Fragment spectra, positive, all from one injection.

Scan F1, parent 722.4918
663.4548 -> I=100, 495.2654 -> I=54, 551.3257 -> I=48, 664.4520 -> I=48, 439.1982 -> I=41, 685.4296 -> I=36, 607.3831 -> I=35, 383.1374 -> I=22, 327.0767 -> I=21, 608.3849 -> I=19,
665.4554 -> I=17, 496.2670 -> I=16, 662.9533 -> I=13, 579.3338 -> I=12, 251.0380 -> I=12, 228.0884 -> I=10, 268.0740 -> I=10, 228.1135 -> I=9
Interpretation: Candidate ion formulas, none certain: C37H73NO10P+, score 0.10. Eluted at 9.5 min.

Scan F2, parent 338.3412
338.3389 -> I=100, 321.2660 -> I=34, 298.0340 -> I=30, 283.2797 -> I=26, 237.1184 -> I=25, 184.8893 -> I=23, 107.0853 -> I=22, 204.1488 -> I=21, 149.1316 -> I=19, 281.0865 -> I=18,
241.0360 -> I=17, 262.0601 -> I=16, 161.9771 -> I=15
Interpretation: Best ion formula, uncertain: C22H44NO+. A better scan would help confirm this. Some main peaks are unassigned, so the spectrum may be mixed. Eluted at 9.5 min.

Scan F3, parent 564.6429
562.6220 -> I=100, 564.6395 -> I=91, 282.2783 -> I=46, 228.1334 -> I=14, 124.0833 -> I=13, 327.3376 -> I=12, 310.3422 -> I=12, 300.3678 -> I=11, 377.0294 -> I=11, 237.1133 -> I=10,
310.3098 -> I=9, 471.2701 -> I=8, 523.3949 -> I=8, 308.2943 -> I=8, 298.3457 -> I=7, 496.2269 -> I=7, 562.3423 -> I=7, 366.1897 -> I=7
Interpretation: Best ion formula, uncertain: C39H82N+. Some main peaks are unassigned, so the spectrum may be mixed. Eluted at 9.6 min.

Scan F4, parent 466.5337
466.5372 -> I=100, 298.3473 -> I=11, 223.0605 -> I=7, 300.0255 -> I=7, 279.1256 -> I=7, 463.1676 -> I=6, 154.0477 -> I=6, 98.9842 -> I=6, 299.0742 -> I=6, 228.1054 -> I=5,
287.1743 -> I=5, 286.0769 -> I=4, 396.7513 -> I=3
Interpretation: Best ion formula, uncertain: C32H68N+. Eluted at 9.6 min.

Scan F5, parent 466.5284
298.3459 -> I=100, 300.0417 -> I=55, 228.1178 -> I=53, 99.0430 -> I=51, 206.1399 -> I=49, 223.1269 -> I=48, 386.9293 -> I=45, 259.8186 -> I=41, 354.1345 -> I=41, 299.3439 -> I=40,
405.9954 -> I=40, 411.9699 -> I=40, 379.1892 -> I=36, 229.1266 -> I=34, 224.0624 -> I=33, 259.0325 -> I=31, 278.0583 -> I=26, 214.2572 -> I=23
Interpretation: Best ion formula, uncertain: C32H68N+. A better scan would help confirm this. Eluted at 9.7 min.

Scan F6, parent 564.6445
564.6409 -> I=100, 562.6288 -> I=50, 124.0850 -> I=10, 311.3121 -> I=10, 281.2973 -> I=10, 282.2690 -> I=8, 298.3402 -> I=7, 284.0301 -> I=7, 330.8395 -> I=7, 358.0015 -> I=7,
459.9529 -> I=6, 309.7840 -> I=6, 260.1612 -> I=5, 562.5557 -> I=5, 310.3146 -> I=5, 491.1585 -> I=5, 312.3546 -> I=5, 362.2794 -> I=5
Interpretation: Best ion formula, uncertain: C39H82N+. Eluted at 9.7 min.

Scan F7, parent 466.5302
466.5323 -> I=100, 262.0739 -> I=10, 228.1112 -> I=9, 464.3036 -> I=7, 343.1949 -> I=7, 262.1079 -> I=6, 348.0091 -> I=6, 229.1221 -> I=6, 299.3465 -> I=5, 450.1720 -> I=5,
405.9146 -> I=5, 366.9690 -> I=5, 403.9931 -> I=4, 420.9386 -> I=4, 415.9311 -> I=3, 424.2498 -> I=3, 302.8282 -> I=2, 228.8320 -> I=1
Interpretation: Best ion formula, uncertain: C32H68N+. A better scan would help confirm this. Eluted at 9.7 min.

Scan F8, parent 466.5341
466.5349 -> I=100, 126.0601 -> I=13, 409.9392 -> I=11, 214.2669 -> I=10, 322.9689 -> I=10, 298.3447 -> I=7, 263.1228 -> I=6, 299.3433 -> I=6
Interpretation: Best ion formula, uncertain: C32H68N+. A better scan would help confirm this. Eluted at 9.7 min.

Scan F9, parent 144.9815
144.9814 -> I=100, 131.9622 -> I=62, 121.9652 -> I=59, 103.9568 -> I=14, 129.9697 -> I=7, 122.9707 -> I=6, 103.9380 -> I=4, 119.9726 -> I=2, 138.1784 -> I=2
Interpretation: Best ion formula, uncertain: C5H2N2NaS+. A better scan would help confirm this. Some main peaks are unassigned, so the spectrum may be mixed. Eluted at 9.7 min.

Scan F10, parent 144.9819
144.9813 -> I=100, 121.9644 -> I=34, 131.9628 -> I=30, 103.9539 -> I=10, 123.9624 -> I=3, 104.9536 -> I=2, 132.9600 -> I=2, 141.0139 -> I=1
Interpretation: Reads as inorganic or metal-containing ion. Estimated probability 0.80. Eluted at 9.8 min.

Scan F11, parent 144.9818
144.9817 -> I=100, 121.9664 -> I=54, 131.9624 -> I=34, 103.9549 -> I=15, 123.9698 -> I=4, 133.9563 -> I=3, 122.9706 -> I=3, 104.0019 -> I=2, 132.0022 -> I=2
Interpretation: Reads as inorganic or metal-containing ion. Estimated probability 0.80. Eluted at 9.8 min.

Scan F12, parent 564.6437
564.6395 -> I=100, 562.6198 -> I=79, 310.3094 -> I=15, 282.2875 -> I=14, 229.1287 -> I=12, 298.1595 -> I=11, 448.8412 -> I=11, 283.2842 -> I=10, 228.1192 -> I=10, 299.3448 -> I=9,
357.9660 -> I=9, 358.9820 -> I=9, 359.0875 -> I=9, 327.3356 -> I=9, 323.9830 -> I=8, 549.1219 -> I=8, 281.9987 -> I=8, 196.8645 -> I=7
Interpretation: Best ion formula, uncertain: C39H82N+. Eluted at 9.8 min.

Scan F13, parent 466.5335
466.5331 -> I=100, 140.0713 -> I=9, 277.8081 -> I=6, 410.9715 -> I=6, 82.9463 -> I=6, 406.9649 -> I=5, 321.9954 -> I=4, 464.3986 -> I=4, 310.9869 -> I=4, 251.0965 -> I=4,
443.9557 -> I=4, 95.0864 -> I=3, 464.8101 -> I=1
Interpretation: Best ion formula, uncertain: C32H68N+. A better scan would help confirm this. Eluted at 9.8 min.

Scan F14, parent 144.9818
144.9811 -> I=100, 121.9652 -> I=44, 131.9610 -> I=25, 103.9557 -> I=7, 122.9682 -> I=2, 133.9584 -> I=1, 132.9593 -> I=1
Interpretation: Reads as inorganic or metal-containing ion. Estimated probability 0.80. Eluted at 9.9 min.

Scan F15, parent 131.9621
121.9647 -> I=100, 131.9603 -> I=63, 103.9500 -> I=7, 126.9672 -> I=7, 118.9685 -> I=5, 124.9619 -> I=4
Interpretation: Reads as inorganic or metal-containing ion. A better scan would help confirm this. Estimated probability 0.78. Eluted at 9.9 min.

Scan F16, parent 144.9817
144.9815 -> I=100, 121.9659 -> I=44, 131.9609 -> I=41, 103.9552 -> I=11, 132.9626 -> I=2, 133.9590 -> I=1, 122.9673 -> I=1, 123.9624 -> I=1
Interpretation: Reads as inorganic or metal-containing ion. Estimated probability 0.80. Eluted at 9.9 min.

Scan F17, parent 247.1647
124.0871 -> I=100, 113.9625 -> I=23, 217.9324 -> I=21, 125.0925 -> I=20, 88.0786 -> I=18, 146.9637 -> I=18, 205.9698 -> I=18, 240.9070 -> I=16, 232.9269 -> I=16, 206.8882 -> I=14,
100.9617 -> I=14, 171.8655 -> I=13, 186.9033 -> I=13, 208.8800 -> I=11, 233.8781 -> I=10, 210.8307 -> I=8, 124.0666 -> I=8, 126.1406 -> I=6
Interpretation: The ion is C12H19N6+. A better scan would help confirm this. Some main peaks are unassigned, so the spectrum may be mixed. Eluted at 10.0 min.

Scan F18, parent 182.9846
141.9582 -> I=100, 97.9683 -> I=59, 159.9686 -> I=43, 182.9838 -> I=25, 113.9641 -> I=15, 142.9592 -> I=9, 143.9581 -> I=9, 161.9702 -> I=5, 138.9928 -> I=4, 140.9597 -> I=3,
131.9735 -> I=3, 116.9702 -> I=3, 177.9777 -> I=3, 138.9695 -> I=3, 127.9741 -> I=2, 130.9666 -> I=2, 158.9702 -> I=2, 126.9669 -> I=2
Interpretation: Reads as inorganic or metal-containing ion. Estimated probability 0.80. Eluted at 10.0 min.

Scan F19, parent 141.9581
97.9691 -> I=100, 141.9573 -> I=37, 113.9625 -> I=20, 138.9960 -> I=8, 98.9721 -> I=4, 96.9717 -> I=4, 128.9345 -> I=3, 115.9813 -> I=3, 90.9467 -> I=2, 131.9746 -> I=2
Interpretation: Reads as inorganic or metal-containing ion. Estimated probability 0.80. Eluted at 10.0 min.

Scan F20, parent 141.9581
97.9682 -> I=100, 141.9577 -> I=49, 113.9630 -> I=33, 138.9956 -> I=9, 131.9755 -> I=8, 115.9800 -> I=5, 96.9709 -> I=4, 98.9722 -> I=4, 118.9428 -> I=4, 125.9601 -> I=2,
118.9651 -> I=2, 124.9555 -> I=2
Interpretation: Reads as inorganic or metal-containing ion. Estimated probability 0.80. Eluted at 10.0 min.

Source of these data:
Species: Homo sapiens
Instrument: maXis
Preparation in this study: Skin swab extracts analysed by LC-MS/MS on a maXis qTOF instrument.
Material: skin swab extract
Title: skin swabs
Keywords: skin swabs, lesions
